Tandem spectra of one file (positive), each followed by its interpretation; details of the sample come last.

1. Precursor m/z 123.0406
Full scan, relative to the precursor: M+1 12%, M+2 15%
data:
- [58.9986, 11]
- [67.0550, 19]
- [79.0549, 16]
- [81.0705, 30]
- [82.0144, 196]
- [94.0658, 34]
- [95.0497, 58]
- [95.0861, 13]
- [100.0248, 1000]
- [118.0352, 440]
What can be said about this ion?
Reads as magnesium adduct ion (MgC4H7N2O+). Estimated probability 0.92. Observed at 3.3 min. CE 20.

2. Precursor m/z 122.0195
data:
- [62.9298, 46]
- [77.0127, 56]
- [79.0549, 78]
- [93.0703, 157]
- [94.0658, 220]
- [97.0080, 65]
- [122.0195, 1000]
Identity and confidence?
No confident formula. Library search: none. The spectrum may be mixed. Observed at 3.3 min. CE 20.

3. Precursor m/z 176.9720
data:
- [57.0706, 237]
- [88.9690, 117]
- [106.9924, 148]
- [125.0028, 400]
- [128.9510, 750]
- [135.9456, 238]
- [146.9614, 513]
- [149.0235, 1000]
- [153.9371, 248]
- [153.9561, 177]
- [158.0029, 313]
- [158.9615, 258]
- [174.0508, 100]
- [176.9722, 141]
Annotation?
Reads as inorganic or metal-containing ion. Estimated probability 0.80. The spectrum may be mixed. Observed at 3.3 min. CE 20.

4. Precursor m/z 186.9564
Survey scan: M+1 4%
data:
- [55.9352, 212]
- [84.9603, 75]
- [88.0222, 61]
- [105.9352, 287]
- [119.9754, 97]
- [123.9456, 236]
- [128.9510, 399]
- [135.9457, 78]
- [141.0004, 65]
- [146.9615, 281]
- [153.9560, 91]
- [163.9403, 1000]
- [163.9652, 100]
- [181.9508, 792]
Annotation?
Reads as inorganic or metal-containing ion. Estimated probability 0.80. Observed at 3.3 min. CE 20.

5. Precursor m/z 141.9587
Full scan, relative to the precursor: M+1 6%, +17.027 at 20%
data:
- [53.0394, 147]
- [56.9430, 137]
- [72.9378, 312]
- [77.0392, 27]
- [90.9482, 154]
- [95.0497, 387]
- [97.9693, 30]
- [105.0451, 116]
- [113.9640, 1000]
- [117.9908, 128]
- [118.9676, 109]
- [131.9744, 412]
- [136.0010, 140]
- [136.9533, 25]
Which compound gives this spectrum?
Reads as inorganic or metal-containing ion. Estimated probability 0.65. Observed at 3.3 min. CE 20.

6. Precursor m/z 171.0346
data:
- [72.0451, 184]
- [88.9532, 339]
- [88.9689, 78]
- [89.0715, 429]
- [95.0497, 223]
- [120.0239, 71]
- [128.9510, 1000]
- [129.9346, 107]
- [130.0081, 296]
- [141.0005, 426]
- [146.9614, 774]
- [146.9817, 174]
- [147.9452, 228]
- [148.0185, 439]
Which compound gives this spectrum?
No confident formula. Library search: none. The spectrum may be mixed. Observed at 3.3 min. CE 20.

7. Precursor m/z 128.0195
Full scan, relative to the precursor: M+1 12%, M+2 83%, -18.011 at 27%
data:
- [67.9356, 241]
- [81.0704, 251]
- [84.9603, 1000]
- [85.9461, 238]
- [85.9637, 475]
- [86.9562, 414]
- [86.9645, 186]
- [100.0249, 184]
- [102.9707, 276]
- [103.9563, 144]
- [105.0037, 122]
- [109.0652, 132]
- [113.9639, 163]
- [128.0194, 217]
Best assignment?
Neutral losses: CO to 100.0249. No confident formula. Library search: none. Observed at 3.3 min. CE 20.

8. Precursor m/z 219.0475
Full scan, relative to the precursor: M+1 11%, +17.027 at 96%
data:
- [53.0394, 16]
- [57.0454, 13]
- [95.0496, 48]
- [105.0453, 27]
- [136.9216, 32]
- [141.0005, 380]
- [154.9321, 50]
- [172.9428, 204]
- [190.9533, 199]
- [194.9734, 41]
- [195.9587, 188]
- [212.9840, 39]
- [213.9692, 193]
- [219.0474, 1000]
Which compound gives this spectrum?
Neutral losses: C6H6 to 141.0005. C12H10O2S, seen as [M+H]+; assigned to Diphenylsulfone, O=S(=O)(c1ccccc1)c1ccccc1. Observed at 3.3 min. CE 20.

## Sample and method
Acquired on: Thermo Q Exactive HF hybrid Orbitrap
Run type: pooled QC
This injection: material: Phytoplankton
Study: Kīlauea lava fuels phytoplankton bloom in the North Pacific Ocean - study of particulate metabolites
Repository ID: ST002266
